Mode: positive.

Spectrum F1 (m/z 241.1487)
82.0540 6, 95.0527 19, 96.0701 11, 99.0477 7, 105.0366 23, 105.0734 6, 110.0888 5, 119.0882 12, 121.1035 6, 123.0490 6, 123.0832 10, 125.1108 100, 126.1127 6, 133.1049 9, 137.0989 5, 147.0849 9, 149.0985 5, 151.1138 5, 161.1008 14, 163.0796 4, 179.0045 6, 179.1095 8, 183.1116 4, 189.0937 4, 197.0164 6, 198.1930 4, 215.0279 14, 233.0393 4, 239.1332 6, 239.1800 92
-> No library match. No confident formula. Low-mass fragments fit 137.0989 C9H13O+, 123.0832 C8H11O+, 121.1035 C9H13+. It comes off at 192 s.

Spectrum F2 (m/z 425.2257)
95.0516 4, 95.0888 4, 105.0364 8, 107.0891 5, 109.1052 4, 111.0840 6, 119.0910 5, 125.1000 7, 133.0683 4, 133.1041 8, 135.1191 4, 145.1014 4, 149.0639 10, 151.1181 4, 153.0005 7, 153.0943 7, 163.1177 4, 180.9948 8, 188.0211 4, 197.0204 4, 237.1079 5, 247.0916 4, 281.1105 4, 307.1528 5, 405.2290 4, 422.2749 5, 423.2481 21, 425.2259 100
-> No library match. No confident formula. Low-mass fragments fit 135.1191 C10H15+, 95.0516 C6H7O+. It comes off at 286 s.

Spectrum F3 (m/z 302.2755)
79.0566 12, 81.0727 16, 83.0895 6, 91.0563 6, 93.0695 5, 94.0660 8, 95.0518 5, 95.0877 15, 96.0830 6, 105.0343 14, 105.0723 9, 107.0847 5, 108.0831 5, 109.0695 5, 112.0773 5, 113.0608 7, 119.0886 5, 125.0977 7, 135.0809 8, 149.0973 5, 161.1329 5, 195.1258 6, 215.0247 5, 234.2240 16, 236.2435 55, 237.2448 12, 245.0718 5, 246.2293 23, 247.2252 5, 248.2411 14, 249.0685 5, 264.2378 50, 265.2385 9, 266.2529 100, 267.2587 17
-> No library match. No confident formula. Low-mass fragments fit 96.0830 C6H10N+, 95.0877 C7H11+, 79.0566 C6H7+. It comes off at 312 s.

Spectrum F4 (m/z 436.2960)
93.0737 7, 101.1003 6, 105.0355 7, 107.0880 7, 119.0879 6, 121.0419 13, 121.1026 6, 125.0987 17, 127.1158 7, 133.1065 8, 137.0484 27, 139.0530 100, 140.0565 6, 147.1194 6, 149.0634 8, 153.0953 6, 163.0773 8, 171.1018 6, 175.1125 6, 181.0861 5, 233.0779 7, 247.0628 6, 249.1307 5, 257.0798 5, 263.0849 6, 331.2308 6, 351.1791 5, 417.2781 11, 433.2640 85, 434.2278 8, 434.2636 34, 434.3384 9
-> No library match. No confident formula. Low-mass fragments fit 125.0987 C8H13O+, 121.1026 C9H13+, 107.0880 C8H11+. It comes off at 324 s.

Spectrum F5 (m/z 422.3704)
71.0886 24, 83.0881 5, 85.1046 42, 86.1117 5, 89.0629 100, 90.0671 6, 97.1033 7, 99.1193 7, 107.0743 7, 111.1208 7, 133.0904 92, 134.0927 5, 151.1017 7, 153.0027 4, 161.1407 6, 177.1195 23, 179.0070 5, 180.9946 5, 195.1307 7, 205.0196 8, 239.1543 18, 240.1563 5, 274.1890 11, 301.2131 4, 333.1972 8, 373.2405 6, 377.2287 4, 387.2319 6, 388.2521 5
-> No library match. No confident formula. Low-mass fragments fit 161.1407 C6H17N4O+, 99.1193 C7H15+, 97.1033 C7H13+. It comes off at 444 s.

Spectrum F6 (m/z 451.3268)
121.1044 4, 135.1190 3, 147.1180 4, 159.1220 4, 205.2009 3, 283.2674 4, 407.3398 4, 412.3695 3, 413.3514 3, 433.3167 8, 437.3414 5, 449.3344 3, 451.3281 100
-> Ion formula probably C30H43O3+. A better scan would help confirm this. It comes off at 506 s.

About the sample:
Organism: Homo sapiens
Instrument: maXis
Preparation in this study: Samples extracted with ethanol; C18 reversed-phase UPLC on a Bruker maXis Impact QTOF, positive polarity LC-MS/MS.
This injection: material: oral cavity swab; clinical group: healthy late preterm infant; method: C18 RP-UPLC maXis Impact positive mode
Tags: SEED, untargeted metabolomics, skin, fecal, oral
